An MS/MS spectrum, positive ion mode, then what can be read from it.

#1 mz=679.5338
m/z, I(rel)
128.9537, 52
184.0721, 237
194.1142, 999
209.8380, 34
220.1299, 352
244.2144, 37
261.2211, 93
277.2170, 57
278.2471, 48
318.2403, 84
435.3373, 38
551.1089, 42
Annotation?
Formula candidates: C36H76N2O7P+ (score 0.08, explains 80%). Retention time: 17.0 min.

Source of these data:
Organism: Mus musculus
Instrument: LTQ Orbitrap Velos
Extract: MPLEx chloroform/methanol, lipid phase
Strain: C57BL/6J
Treatment: mock (PBS)
Method: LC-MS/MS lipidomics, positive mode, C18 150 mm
Material: brain cortex
Time: 6 days
Title: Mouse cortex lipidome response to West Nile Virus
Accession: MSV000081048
